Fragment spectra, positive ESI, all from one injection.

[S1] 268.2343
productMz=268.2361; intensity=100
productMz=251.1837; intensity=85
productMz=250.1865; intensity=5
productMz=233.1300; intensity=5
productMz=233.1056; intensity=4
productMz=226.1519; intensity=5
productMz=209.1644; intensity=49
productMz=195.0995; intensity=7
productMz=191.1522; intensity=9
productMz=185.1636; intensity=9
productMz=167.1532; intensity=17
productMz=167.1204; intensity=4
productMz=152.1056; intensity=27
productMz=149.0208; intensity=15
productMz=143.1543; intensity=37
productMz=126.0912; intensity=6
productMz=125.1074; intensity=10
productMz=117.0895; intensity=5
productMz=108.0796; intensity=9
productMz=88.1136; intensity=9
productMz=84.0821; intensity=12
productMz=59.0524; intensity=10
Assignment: Low-mass fragments fit 143.1543 C8H19N2+. No confident formula. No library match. RT 808 s.

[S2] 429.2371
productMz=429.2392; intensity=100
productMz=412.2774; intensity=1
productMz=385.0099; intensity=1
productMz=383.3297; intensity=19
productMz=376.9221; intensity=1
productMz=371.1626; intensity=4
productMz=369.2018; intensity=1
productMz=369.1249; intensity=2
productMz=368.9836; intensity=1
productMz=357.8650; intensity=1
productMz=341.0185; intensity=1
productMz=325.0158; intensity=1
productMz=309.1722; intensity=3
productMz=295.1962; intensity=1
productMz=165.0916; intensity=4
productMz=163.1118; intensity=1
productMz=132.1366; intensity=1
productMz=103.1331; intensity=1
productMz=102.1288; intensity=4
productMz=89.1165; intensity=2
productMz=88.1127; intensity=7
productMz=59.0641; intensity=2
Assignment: Low-mass fragments fit 165.0916 C10H13O2+, 88.1127 C5H14N+. No confident formula. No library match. RT 814 s.

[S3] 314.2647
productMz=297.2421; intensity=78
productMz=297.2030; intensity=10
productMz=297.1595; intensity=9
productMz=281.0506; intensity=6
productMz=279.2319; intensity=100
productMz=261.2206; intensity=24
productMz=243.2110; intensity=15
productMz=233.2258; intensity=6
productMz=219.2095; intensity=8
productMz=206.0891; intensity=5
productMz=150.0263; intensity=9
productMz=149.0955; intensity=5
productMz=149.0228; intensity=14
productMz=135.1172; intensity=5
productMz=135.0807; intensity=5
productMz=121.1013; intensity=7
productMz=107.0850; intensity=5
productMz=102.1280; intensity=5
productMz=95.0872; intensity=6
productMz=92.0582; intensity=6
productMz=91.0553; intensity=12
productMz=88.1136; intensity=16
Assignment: Low-mass fragments fit 102.1280 C6H16N+. No confident formula. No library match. RT 827 s.

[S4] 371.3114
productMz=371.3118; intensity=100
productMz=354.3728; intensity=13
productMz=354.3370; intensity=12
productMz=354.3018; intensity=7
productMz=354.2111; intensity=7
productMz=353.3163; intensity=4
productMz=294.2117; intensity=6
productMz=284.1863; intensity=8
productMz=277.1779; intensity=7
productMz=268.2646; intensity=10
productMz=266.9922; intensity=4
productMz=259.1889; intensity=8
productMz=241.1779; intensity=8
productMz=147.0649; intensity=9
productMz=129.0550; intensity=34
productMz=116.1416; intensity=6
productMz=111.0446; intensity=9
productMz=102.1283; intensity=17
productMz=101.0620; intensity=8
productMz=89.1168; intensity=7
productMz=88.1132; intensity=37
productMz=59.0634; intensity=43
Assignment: Low-mass fragments fit 129.0550 C6H9O3+, 111.0446 C6H7O2+, 102.1283 C6H16N+. No confident formula. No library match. RT 834 s.

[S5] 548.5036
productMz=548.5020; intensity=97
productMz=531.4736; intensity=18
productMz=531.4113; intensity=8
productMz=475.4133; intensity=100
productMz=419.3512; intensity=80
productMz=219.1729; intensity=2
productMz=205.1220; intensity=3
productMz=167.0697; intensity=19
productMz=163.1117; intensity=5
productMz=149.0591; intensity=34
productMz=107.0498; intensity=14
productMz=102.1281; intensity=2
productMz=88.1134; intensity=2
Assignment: [M+NH4]+ of C35H62O3; probably Irganox 1076, CCCCCCCCCCCCCCCCCCOC(=O)CCc1cc(C(C)(C)C)c(O)c(C(C)(C)C)c1 or a near isomer. RT 865 s.
Annotated peaks: m/z 548.5020 precursor; m/z 531.4736 C35H63O3+ (NH3 lost); m/z 475.4133 C31H55O3+ (C4H11N lost); m/z 419.3512 C27H47O3+; m/z 167.0697 C9H11O3+; m/z 163.1117 C11H15O+; m/z 149.0591 C9H9O2+; m/z 107.0498 C7H7O+
Chance of each structure for C35H62O3 [M+NH4]+: 0.39 Irganox 1076, CCCCCCCCCCCCCCCCCCOC(=O)CCc1cc(C(C)(C)C)c(O)c(C(C)(C)C)c1; 0.03 octadecyl 3-(2,3-ditert-butyl-4-hydroxyphenyl)propanoate, CCCCCCCCCCCCCCCCCCOC(=O)CCc1ccc(O)c(C(C)(C)C)c1C(C)(C)C; 0.58 something else

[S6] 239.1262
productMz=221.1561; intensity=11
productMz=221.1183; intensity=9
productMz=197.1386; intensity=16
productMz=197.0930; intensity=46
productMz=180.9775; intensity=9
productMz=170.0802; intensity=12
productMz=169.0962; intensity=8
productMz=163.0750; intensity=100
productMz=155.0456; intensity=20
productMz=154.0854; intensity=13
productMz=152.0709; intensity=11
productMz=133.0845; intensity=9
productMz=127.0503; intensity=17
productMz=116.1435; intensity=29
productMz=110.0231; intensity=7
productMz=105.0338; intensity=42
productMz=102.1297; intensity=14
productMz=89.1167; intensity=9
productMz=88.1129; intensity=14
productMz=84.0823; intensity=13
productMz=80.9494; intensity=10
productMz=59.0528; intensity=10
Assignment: No confident formula. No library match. RT 868 s.

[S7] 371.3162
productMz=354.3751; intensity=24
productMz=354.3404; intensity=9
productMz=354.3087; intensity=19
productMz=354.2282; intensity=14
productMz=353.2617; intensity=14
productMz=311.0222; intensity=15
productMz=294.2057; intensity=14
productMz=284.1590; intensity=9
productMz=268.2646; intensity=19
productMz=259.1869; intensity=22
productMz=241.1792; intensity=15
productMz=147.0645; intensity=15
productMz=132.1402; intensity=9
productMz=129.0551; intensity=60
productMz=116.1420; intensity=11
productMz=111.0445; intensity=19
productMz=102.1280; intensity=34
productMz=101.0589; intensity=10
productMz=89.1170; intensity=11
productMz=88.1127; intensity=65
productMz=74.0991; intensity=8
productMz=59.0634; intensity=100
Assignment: Low-mass fragments fit 129.0551 C6H9O3+, 111.0445 C6H7O2+, 102.1280 C6H16N+, 88.1127 C5H14N+. No confident formula. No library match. RT 903 s.

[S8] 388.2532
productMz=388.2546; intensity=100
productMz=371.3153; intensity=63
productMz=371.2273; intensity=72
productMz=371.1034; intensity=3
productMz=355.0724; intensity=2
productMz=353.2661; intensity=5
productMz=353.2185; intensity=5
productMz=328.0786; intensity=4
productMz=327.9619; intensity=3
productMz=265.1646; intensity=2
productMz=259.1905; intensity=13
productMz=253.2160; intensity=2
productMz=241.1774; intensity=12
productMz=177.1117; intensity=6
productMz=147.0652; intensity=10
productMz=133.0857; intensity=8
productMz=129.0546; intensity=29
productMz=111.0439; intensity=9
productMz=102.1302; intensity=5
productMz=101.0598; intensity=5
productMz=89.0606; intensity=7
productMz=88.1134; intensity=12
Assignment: [M+NH4]+ of C16H34O9; probably Octaethylene glycol, OCCOCCOCCOCCOCCOCCOCCOCCO or a near isomer. RT 970 s.
Annotated peaks: m/z 388.2546 precursor; m/z 371.2273 C16H35O9+ (NH3 lost); m/z 353.2185 C16H33O8+ (H2O + NH3 lost); m/z 259.1905 C14H27O4+; m/z 177.1117 C8H17O4+; m/z 147.0652 C6H11O4+; m/z 133.0857 C6H13O3+; m/z 129.0546 C6H9O3+; m/z 111.0439 C6H7O2+; m/z 101.0598 C5H9O2+; m/z 89.0606 C4H9O2+
Chance of each structure for C16H34O9 [M+NH4]+: 0.36 Octaethylene glycol, OCCOCCOCCOCCOCCOCCOCCOCCO; 0.64 something else

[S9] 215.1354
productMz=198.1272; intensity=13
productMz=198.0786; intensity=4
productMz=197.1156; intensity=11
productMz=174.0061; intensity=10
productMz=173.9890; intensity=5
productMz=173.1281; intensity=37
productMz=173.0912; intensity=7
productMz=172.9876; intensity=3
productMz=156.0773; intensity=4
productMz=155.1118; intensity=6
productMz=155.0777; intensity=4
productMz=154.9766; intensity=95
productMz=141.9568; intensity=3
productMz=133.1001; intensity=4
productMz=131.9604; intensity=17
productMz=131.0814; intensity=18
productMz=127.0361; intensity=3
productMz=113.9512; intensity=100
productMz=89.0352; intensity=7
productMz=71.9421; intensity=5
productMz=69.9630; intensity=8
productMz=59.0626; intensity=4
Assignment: No confident formula. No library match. RT 980 s.

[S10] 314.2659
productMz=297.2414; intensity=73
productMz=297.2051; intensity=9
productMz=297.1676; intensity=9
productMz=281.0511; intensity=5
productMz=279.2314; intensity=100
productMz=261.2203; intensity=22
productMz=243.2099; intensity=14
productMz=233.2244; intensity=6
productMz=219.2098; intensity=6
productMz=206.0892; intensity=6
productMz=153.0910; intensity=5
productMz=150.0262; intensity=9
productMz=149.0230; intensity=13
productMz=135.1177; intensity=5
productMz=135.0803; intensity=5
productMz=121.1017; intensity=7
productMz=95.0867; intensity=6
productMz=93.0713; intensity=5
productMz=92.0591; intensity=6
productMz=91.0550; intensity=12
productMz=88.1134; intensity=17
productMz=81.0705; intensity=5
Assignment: Low-mass fragments fit 91.0550 C7H7+, 81.0705 C6H9+. No confident formula. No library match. RT 1003 s.

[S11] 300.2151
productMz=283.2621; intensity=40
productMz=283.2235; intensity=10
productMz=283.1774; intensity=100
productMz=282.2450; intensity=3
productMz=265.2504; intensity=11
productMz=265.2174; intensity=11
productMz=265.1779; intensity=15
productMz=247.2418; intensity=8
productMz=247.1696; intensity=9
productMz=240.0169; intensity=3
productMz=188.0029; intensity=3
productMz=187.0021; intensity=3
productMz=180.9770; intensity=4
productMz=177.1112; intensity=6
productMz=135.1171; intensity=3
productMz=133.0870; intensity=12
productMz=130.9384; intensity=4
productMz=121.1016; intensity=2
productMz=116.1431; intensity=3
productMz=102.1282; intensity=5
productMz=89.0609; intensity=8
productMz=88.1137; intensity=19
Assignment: Losses from the precursor: H2O + NH3 to 265.1779. Low-mass fragments fit 102.1282 C6H16N+. No confident formula. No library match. RT 1037 s.

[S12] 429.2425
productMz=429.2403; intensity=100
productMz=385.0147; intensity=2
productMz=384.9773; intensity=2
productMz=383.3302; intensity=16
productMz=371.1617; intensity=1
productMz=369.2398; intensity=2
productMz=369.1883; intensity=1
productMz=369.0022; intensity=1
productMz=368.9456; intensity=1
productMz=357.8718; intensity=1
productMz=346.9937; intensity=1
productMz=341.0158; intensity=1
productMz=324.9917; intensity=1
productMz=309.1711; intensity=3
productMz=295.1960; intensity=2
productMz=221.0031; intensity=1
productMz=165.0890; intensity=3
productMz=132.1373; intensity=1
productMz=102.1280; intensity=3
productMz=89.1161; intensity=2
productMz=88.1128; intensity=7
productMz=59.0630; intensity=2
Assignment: Low-mass fragments fit 132.1373 C7H18NO+, 102.1280 C6H16N+, 88.1128 C5H14N+. No confident formula. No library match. RT 1061 s.

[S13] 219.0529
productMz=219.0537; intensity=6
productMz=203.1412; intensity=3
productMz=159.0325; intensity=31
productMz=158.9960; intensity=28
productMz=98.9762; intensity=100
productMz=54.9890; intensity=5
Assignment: Reads as metal adduct ion. RT 1065 s.

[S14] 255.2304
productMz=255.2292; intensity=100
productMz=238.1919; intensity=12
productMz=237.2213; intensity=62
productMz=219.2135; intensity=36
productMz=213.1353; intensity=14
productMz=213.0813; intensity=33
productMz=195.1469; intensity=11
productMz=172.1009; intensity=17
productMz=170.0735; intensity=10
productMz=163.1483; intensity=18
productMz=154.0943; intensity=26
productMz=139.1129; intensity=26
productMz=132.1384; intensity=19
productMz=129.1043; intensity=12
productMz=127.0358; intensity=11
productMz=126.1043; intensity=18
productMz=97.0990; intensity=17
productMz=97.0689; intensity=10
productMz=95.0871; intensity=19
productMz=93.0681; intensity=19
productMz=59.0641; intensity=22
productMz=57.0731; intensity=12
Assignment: Best ion formula, uncertain: C16H31O2+. RT 1071 s.

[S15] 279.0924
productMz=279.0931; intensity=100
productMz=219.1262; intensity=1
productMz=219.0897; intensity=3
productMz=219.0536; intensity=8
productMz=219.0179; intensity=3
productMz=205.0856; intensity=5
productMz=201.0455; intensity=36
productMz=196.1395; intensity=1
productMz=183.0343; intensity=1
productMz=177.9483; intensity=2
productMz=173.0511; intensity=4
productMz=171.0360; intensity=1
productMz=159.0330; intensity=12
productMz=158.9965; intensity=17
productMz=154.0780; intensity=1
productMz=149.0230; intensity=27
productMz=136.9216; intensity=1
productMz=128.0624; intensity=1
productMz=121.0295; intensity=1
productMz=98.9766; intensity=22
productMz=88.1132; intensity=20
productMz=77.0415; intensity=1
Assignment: [M+H]+ of C18H15OP; probably Triphenylphosphine oxide, O=P(c1ccccc1)(c1ccccc1)c1ccccc1 or a near isomer. RT 1072 s.

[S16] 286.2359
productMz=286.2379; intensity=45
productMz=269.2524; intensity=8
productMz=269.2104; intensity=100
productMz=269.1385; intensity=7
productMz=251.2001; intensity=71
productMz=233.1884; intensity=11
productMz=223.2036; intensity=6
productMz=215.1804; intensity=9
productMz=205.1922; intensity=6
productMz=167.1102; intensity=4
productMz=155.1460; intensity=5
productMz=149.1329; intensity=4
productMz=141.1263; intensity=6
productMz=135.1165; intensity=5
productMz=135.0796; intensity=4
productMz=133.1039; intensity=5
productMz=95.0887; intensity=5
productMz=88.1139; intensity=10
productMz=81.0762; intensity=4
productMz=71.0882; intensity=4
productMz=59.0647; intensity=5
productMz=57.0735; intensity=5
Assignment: Ion C16H32NO3+, likely [M+NH4]+ of C16H28O3; structure open. This scan alone may not settle the call. RT 1072 s.
Annotated peaks: m/z 286.2379 precursor; m/z 269.2104 C16H29O3+ (NH3 lost); m/z 251.2001 C16H27O2+ (H2O + NH3 lost); m/z 233.1884 C16H25O+ (2 H2O + NH3 lost); m/z 141.1263 C9H17O+; m/z 135.1165 C10H15+

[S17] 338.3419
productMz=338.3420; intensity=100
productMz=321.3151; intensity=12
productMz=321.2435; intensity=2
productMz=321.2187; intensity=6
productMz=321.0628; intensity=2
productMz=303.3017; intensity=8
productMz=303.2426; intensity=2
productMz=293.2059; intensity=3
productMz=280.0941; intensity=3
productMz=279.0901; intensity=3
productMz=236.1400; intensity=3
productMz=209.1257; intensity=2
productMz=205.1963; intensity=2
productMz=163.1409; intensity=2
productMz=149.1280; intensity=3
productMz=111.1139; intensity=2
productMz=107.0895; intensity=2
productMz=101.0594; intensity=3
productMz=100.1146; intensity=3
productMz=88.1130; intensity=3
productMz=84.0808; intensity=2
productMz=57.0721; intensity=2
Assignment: Best ion formula, uncertain: C22H44NO+. RT 1073 s.

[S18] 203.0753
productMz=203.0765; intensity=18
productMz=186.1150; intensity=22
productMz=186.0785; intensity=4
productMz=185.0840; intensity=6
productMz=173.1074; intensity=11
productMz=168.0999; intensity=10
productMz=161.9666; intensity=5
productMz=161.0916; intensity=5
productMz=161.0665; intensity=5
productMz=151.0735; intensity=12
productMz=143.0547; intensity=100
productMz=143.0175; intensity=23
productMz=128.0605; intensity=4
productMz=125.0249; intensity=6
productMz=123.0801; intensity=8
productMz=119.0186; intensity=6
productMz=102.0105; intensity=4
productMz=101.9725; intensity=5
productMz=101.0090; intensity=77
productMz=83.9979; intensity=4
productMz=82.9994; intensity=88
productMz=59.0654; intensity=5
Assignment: Losses from the precursor: C2H4O2 to 143.0547. No confident formula. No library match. RT 1079 s.

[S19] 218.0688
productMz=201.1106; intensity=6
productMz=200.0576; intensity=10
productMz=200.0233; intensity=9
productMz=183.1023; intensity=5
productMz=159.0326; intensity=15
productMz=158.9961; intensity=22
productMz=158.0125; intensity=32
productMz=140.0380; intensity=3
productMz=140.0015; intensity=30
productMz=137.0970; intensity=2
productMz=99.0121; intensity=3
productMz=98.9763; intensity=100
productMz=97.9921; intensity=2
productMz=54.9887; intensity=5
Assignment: Likely calcium adduct ion: CaC7H16NO4+. RT 1080 s.

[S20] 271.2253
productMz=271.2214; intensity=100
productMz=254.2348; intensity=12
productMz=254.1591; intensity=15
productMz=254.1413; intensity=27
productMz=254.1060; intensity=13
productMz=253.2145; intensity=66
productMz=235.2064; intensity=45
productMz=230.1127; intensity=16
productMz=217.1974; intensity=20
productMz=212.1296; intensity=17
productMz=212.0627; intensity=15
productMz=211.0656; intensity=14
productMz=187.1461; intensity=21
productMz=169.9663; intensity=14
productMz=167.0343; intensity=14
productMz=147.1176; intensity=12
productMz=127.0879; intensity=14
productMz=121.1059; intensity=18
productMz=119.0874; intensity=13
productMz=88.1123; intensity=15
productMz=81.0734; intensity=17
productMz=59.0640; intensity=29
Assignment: Losses from the precursor: H2O to 253.2145. No confident formula. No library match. RT 1081 s.

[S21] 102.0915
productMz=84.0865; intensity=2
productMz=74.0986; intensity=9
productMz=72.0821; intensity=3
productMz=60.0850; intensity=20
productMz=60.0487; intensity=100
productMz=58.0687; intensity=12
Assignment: Best ion formula, uncertain: C5H12NO+. Some main peaks are unassigned, so the spectrum may be mixed. RT 1081 s.

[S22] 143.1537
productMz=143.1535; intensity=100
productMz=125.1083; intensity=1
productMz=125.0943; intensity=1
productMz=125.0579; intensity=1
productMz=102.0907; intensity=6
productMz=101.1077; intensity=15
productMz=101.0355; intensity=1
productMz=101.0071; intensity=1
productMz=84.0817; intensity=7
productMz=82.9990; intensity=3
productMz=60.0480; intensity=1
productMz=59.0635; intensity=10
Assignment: Best ion formula, uncertain: C8H19N2+. This spectrum alone may not be enough to confirm it. RT 1082 s.

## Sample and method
Species: Homo sapiens
This injection: genotype: scrambled shRNA control; strain: GSC 8-11; material: cultured cells
Project: Metabolomics Workbench ST000819 - GNPS - Looking for changes in lipid levels with knock out of ACADM (shACADM) (part II)
